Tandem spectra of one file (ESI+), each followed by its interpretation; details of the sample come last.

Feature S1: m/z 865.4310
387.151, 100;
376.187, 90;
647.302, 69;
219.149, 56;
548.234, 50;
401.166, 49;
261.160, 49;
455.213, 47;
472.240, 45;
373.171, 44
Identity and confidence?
No annotation. RT 3.3 min.

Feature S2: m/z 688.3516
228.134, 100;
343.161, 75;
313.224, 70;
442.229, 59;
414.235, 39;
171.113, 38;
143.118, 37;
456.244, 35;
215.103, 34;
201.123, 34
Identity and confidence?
Best ion formula, uncertain: C29H50N7O12+. Confidence 0.63. RT 2.7 min.

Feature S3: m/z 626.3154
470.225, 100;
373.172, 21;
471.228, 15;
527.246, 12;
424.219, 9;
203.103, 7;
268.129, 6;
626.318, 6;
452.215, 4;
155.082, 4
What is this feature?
Likely formula C27H43N7O10 ([M+H]+, ion C27H44N7O10+). Likely class: Polypeptides. Confidence 0.82. RT 0.7 min.
Structure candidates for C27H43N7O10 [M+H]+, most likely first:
CC(C)C(N)C(=O)NCC(=O)N1CCCC1C(=O)N1CC(O)CC1C(=O)NCC(=O)N1CCCC1C(=O)NC(CO)C(=O)O (in silico) 0.18
none of these 0.82

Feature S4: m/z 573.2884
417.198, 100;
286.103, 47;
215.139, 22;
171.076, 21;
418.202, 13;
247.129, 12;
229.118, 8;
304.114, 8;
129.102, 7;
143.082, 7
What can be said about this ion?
By mass alone: 171.076 C7H11N2O3+, 143.082 C6H11N2O2+, 129.102 C6H13N2O+. RT 2.0 min.

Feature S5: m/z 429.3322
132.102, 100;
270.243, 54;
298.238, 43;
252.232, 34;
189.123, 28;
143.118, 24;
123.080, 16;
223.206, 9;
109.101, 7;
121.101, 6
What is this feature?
Likely formula C23H44N2O5 ([M+H]+, ion C23H45N2O5+). Confidence 0.90. RT 7.5 min.

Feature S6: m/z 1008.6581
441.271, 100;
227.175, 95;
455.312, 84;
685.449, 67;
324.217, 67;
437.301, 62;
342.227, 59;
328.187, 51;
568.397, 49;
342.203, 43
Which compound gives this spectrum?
[M+H]+ of C51H89N7O13; probably Surfactin A, CC(C)CCCCCCCC1CC(=O)NC(CCC(=O)O)C(=O)NC(CC(C)C)C(=O)NC(CC(C)C)C(=O)NC(C(C)C)C(=O)NC(CC(=O)O)C(=O)NC(CC(C)C)C(=O)NC(CC(C)C)C(=O)O1 or a near isomer. Confidence 0.88. RT 8.2 min.
Structure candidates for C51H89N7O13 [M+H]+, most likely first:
Surfactin A, CC(C)CCCCCCCC1CC(=O)NC(CCC(=O)O)C(=O)NC(CC(C)C)C(=O)NC(CC(C)C)C(=O)NC(C(C)C)C(=O)NC(CC(=O)O)C(=O)NC(CC(C)C)C(=O)NC(CC(C)C)C(=O)O1 0.13
CCC(C)CCCCCCC1CC(=O)NC(CCC(=O)O)C(=O)NC(CC(C)C)C(=O)NC(CC(C)C)C(=O)NC(C(C)C)C(=O)NC(CC(=O)O)C(=O)NC(CC(C)C)C(=O)NC(CC(C)C)C(=O)O1 0.07
CCC(C)C1NC(=O)C(CC(C)C)NC(=O)C(CC(=O)O)NC(=O)C(C(C)C)NC(=O)C(CC(C)C)NC(=O)C(CC(C)C)NC(=O)C(CCC(=O)O)NC(=O)CC(CCCCCCCC(C)C)OC1=O 0.05
none of these 0.75

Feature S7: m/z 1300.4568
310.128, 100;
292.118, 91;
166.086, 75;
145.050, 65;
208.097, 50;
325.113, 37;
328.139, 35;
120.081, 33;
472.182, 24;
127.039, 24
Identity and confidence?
By mass alone: 127.039 C6H7O3+, 120.081 C8H10N+. Commonly read as 120.081 (phenylalanine immonium), though other structures fit. RT 0.6 min.

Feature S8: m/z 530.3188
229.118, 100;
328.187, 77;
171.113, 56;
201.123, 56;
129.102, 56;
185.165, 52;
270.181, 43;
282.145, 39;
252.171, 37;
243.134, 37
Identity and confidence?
Best ion formula, uncertain: C24H44N5O8+. Confidence 0.87. RT 2.6 min.

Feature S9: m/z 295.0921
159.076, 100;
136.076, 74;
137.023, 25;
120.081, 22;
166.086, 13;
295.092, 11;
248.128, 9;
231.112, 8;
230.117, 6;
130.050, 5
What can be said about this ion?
Likely formula C13H14N2O6 ([M+H]+, ion C13H15N2O6+). This scan alone may not settle the call. Confidence 0.71. RT 1.5 min.

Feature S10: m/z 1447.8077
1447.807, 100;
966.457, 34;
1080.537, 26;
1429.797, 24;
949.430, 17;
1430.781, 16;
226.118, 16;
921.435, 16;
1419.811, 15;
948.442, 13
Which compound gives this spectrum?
Best ion formula, uncertain: C72H111N12O19+. Likely class: Peptidomimetics. Confidence 0.84. RT 7.0 min.
Structure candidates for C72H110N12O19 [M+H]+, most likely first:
SNA-60-367-14, CCCCCCCCCCCCCCCC(=O)NC(CCC(=O)O)C(=O)NC(CCCN)C(=O)NC1Cc2ccc(cc2)OC(=O)C(C(C)CC)NC(=O)C(Cc2ccc(O)cc2)NC(=O)C(CCC(N)=O)NC(=O)C2CCCN2C(=O)C(C)NC(=O)C(CCC(=O)O)NC(=O)C(C(C)O)NC1=O 0.20
none of these 0.80

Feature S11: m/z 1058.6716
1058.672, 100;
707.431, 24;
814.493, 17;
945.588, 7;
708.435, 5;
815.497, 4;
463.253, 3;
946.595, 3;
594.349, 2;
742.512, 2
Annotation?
[M+Na]+ of C53H93N7O13; a weak lead is CCCCCCCCCCCCCC1CC(=O)NC(CCC(=O)O)C(=O)NC(C(C)C)C(=O)NC(CC(C)C)C(=O)NC(C(C)C)C(=O)NC(CC(=O)O)C(=O)NC(CC(C)C)C(=O)NC(CC(C)C)C(=O)O1 or something close to it. Likely class: Peptidomimetics. Confidence 0.51. RT 8.3 min.

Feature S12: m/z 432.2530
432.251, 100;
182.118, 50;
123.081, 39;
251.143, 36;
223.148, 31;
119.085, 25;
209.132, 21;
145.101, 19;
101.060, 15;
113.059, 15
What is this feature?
Best ion formula, uncertain: C28H34NO3+. Confidence 0.79. RT 6.5 min.

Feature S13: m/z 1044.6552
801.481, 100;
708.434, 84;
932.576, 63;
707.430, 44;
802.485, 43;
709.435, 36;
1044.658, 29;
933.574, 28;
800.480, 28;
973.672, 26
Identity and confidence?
Likely formula C52H91N7O13 ([M+Na]+, ion C52H91N7NaO13+). Likely class: Peptidomimetics. Confidence 0.75. RT 8.4 min.

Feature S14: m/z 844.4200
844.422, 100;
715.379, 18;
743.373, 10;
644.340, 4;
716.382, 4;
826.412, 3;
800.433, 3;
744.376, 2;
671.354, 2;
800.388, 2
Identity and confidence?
Likely formula C42H59N7O10 ([M+Na]+, ion C42H59N7NaO10+). Confidence 0.86. RT 5.3 min.
Structure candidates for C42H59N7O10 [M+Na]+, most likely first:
Nobilamide A, CC=C(NC(=O)C(C)NC(=O)C(NC(=O)C(NC(=O)C(Cc1ccccc1)NC(=O)C(CC(C)C)NC(=O)C(Cc1ccccc1)NC(C)=O)C(C)O)C(C)C)C(=O)O 0.43
none of these 0.57

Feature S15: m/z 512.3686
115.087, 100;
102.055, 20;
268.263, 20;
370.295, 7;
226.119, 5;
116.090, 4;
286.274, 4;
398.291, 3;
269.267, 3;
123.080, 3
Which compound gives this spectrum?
Likely formula C27H49N3O6 ([M+H]+, ion C27H50N3O6+). Likely class: Carboxylic acids and derivatives. Confidence 0.90. RT 7.3 min.
Structure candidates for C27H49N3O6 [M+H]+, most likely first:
CCCCCCCCCCCCCCC(O)CC(=O)NC(CCC(=O)O)C(=O)N1CCCC1C(N)=O (in silico) 0.06
CCCCCCCCCCCCCCC(O)CC(=O)NC(CCC(=O)O)C(=O)NC1CCCNC1=O (in silico) 0.04
none of these 0.90

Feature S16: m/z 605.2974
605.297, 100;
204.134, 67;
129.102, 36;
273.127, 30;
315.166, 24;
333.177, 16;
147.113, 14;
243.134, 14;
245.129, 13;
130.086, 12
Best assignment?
Ranked ion formulas (unconfirmed): C33H41N4O7+ (score 0.32, explains 100%). By mass alone: 147.113 C6H15N2O2+, 130.086 C6H12NO2+, 129.102 C6H13N2O+. RT 2.3 min.

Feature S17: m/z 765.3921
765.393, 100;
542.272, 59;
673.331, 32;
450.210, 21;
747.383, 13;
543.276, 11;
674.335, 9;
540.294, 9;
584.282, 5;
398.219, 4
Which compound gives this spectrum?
Likely formula C40H58N2O11 ([M+Na]+, ion C40H58N2NaO11+). Another ion of the same compound would help confirm this. Confidence 0.71. RT 5.6 min.

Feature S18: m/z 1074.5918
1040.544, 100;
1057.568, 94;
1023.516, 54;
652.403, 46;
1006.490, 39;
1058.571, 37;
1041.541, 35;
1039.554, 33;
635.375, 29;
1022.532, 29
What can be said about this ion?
The ion is C49H80N13O14+. Confidence 0.98. RT 5.6 min.

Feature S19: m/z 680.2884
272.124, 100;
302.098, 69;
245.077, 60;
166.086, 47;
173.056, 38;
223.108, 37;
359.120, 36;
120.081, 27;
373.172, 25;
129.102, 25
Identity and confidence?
Best ion formula, uncertain: C32H43N5NaO10+. Another ion of the same compound would help confirm this. Confidence 0.68. RT 2.2 min.

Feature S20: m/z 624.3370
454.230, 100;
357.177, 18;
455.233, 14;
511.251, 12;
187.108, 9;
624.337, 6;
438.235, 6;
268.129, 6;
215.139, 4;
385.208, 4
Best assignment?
Best ion formula, uncertain: C28H46N7O9+. Confidence 0.71. RT 1.9 min.

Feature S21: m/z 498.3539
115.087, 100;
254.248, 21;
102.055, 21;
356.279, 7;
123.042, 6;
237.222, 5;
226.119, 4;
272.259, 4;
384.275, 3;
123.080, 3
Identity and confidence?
Likely formula C26H47N3O6 ([M+H]+, ion C26H48N3O6+). Confidence 0.81. RT 7.2 min.
Structure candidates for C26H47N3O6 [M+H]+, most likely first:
CCCCCCCCCCCCCC(O)CC(=O)NC(CCC(=O)O)C(=O)N1CCCC1C(N)=O (in silico) 0.20
none of these 0.80

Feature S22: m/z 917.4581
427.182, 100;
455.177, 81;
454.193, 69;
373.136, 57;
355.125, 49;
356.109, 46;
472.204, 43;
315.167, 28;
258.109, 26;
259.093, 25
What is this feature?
Not annotated. RT 3.3 min.

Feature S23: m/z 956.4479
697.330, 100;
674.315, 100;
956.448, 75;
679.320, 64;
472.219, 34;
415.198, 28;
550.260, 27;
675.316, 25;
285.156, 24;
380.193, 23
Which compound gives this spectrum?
Unknown. RT 2.5 min.

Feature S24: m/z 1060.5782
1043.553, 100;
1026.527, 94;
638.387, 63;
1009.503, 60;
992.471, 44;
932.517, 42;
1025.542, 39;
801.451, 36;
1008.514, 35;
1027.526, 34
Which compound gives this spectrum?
Likely formula C48H74N12O14 ([M+NH4]+, ion C48H78N13O14+). Confidence 0.81. RT 5.3 min.

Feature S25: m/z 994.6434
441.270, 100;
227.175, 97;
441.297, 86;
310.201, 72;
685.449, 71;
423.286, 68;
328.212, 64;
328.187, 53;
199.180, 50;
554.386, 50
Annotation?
[M+H]+ of C50H87N7O13; a weak lead is Lipopeptide NO, CC(C)CCCCCCC1CC(=O)NC(CCC(=O)O)C(=O)NC(CC(C)C)C(=O)NC(CC(C)C)C(=O)NC(C(C)C)C(=O)NC(CC(=O)O)C(=O)NC(CC(C)C)C(=O)NC(CC(C)C)C(=O)O1 or something close to it. Confidence 0.52. RT 8.1 min.
Structure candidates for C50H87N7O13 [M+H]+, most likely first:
CCCCCCCCCC1CC(=O)NC(CCC(=O)O)C(=O)NC(CC(C)C)C(=O)NC(CC(C)C)C(=O)NC(C(C)C)C(=O)NC(CC(=O)O)C(=O)NC(CC(C)C)C(=O)NC(CC(C)C)C(=O)O1 0.10
Lipopeptide NO, CC(C)CCCCCCC1CC(=O)NC(CCC(=O)O)C(=O)NC(CC(C)C)C(=O)NC(CC(C)C)C(=O)NC(C(C)C)C(=O)NC(CC(=O)O)C(=O)NC(CC(C)C)C(=O)NC(CC(C)C)C(=O)O1 0.08
none of these 0.82

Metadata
Species: Bacillus sp. BK100
Acquired on: Q Exactive
Extract: methanol-water (1:1)
Strain: Bacillus sp. BK100
Method: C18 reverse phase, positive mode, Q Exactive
Material: culture supernatant
Medium: R2A
Data set: Populus trees 153 microbial isolates
MassIVE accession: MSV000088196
